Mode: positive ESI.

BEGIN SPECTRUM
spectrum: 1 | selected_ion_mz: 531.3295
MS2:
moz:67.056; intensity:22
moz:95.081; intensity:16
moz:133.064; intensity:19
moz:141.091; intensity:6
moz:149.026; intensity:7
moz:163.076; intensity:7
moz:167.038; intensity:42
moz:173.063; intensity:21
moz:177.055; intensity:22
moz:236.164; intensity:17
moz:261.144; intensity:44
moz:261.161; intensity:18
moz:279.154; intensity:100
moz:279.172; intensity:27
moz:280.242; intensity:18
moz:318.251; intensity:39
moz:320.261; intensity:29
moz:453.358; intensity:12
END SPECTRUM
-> Best ion formula, uncertain: C31H47O7+. This scan alone may not settle the call. RT = 6.9 min

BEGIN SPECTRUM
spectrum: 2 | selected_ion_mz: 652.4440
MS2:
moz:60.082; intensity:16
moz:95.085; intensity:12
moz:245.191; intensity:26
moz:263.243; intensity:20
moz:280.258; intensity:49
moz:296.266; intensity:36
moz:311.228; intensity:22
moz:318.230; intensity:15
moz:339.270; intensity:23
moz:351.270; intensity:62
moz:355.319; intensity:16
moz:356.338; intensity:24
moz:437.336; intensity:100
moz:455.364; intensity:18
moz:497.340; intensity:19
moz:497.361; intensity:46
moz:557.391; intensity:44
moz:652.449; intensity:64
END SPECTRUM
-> Small ions: 60.082 C3H10N+. RT = 7.0 min

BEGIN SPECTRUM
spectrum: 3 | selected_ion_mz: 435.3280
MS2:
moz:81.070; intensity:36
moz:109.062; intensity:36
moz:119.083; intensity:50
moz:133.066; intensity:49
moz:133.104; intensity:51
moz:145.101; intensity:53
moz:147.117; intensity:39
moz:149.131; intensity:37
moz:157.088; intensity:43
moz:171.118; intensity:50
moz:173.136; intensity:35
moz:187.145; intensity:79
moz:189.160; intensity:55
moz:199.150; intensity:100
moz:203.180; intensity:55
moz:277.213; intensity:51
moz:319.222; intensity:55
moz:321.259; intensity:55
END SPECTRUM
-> Small ions: 147.117 C11H15+, 145.101 C11H13+, 81.070 C6H9+. RT = 7.1 min

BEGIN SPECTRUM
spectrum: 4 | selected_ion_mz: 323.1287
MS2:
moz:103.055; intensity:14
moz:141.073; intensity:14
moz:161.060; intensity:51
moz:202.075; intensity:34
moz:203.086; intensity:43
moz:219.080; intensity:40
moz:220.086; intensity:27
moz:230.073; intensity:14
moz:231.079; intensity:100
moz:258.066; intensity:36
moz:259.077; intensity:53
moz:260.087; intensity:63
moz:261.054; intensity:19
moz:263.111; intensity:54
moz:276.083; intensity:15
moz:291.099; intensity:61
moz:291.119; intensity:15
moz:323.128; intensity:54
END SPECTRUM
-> Ion formula C20H19O4+; adduct and structure open. This scan alone may not settle the call. RT = 7.0 min.
Assigned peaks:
323.128: C20H19O4+ (precursor)
261.054: C17H9O3+
259.077: C18H11O2+
231.079: C17H11O+
219.080: C16H11O+
203.086: C16H11+
161.060: C10H9O2+
103.055: C8H7+

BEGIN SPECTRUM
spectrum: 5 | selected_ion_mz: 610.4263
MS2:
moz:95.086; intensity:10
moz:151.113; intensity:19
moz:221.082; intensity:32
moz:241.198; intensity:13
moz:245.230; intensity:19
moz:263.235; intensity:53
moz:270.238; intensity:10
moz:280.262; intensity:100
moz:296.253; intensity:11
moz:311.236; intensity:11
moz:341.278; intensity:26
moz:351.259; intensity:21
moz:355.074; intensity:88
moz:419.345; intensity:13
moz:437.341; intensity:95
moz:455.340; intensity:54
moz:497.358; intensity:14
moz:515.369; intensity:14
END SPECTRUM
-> Small ions: 151.113 C10H15O+, 95.086 C7H11+. RT = 6.6 min

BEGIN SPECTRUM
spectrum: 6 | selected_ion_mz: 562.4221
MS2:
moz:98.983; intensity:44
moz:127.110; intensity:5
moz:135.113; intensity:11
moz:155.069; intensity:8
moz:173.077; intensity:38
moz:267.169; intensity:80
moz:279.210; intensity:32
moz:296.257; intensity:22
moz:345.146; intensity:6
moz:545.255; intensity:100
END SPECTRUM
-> Best ion formula, uncertain: C30H61NO6P+. RT = 7.0 min

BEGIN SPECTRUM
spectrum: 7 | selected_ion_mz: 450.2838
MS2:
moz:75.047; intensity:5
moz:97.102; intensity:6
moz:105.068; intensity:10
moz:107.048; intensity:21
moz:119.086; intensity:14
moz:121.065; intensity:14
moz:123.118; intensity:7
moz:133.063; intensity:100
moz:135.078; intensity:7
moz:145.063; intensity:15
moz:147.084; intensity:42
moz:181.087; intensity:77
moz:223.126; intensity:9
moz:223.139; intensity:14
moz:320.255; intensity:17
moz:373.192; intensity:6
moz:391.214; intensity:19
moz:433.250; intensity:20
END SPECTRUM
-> Small ions: 123.118 C9H15+, 119.086 C9H11+, 97.102 C7H13+. RT = 7.0 min

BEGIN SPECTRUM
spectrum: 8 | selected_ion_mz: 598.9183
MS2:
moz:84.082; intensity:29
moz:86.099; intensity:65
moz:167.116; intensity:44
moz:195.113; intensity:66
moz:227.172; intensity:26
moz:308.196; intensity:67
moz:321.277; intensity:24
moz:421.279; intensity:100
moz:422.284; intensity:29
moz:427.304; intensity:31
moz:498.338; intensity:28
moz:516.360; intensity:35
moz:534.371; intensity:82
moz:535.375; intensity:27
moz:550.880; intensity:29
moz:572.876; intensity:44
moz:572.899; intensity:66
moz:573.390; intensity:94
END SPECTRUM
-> Small ions: 84.082 C5H10N+. Often a marker: 84.082 (lysine or pipecolate immonium); isomers are possible. RT = 7.2 min

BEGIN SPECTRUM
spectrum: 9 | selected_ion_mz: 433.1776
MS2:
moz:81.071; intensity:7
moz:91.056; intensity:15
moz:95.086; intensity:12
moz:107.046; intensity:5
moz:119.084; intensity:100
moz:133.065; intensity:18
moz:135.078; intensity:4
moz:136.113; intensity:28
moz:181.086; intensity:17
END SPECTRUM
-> Small ions: 136.113 C9H14N+, 95.086 C7H11+. RT = 6.8 min

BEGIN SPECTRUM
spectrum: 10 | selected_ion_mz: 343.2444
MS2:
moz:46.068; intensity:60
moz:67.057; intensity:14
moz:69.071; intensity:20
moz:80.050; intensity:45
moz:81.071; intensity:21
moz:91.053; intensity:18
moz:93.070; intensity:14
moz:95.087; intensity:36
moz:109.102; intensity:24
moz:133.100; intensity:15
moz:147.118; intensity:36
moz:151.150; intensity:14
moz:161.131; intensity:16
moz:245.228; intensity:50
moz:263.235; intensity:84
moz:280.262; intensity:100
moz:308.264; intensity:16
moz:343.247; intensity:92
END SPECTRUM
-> Small ions: 147.118 C11H15+, 109.102 C8H13+, 93.070 C7H9+, 81.071 C6H9+, 80.050 C5H6N+. RT = 6.9 min

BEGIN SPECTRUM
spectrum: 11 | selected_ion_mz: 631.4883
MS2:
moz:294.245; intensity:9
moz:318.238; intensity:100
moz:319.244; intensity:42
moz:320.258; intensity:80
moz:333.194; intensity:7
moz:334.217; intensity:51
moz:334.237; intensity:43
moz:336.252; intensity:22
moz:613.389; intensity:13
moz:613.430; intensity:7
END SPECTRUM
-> Tentative formulas, best first: C34H67N2O8+ (score 0.19, explains 89%). RT = 6.8 min

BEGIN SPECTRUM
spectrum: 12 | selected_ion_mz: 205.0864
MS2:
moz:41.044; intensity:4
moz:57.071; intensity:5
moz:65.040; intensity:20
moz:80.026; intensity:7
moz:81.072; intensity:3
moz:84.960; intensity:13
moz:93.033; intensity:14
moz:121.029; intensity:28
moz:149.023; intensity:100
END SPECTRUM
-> Tentatively Monobutyl phthalate, CCCCOC(=O)c1ccccc1C(=O)O (C12H14O4, [M+H-H2O]+). Class: Benzene and substituted derivatives. RT = 7.0 min.
Assigned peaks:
149.023: C8H5O3+
121.029: C7H5O2+
93.033: C6H5O+
65.040: C5H5+
57.071: C4H9+
Structure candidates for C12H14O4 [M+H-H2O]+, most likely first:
Monobutyl phthalate, CCCCOC(=O)c1ccccc1C(=O)O (69%)
none of these (31%)

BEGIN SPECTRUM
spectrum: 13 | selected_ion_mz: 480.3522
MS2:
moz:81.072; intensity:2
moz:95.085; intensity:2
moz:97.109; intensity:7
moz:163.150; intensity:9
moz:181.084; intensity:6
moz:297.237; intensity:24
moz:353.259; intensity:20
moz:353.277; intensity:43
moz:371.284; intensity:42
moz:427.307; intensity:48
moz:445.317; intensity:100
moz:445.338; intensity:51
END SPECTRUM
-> Losses from the precursor: H2O + NH3 to 445.317. Small ions: 163.150 C12H19+. RT = 6.8 min

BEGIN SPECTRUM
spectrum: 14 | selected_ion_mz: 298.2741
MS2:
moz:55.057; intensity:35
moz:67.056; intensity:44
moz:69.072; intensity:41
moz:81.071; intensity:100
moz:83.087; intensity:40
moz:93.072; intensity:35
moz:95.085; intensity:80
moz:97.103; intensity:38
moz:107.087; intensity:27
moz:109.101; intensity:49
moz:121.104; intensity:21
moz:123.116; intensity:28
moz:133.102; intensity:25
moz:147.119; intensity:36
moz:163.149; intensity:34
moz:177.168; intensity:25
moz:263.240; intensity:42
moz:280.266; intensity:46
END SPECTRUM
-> Ion formula C18H36NO2+; adduct and structure open. This scan alone may not settle the call. Some main peaks are unassigned, so the spectrum may be mixed. RT = 6.7 min

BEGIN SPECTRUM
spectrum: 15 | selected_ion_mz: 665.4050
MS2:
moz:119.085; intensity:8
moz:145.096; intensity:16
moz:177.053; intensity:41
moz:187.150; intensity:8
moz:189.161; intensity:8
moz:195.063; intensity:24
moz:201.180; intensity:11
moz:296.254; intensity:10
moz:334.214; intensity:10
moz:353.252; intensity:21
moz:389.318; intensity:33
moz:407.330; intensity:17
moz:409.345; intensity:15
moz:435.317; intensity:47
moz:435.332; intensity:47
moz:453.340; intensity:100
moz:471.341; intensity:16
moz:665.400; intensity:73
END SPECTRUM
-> Ion C40H57O8+, likely [M+H]+ of C40H56O8; structure open. RT = 7.0 min

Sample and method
Source given for the study: unidentified soil organisms
MS platform: TripleTOF 5600
Sample: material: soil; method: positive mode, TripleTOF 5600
Project: Nitrogen deposition soil samples
